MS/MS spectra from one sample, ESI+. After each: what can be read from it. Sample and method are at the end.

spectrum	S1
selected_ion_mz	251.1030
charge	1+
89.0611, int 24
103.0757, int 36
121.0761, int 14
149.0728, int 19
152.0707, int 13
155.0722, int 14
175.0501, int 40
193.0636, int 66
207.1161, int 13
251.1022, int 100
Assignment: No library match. No confident formula. By mass alone: 121.0761 C7H9N2+. It comes off at 4.2 min.

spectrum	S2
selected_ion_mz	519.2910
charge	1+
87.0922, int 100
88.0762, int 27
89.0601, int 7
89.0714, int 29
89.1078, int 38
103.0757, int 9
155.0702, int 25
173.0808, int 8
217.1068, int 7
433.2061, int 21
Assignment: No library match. Ranked ion formulas (unconfirmed): C24H43N2O10+ (87% of fragment height). By mass alone: 89.1078 C4H13N2+, 89.0714 C3H9N2O+, 89.0601 C4H9O2+, 88.0762 C4H10NO+, 87.0922 C4H11N2+. It comes off at 4.3 min.

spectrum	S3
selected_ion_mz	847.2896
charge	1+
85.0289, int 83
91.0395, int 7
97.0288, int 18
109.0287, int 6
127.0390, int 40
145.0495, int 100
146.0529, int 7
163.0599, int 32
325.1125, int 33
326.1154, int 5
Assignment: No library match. No confident formula. By mass alone: 91.0395 C3H7O3+, 85.0289 C4H5O2+. It comes off at 0.4 min.

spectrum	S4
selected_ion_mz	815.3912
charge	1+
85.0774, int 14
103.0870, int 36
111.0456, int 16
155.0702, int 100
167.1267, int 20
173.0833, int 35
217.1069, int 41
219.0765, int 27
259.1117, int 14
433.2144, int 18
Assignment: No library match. No confident formula. By mass alone: 103.0870 C4H11N2O+. It comes off at 4.9 min.

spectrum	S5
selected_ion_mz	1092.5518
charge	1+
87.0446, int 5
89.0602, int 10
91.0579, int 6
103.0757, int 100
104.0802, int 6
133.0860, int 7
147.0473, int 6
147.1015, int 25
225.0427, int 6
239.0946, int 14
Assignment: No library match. No confident formula. By mass alone: 89.0602 C4H9O2+, 87.0446 C4H7O2+. It comes off at 10.1 min.

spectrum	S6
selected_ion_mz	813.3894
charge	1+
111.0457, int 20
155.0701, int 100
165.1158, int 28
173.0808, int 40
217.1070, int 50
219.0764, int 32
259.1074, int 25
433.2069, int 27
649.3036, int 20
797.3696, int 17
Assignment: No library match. No confident formula. It comes off at 4.9 min.

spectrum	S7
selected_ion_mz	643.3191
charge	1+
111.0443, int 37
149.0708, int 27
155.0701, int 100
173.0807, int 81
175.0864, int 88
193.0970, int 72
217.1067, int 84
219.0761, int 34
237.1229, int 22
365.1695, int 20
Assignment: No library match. No confident formula. It comes off at 4.0 min.

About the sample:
Source: Homo sapiens
MS platform: Q Exactive
Preparation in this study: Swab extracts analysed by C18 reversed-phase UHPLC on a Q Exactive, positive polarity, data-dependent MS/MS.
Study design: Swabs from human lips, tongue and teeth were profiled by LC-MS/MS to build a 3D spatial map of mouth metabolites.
Method: C18 RP-UHPLC, Q Exactive, positive mode
Material: mouth swab
Dataset: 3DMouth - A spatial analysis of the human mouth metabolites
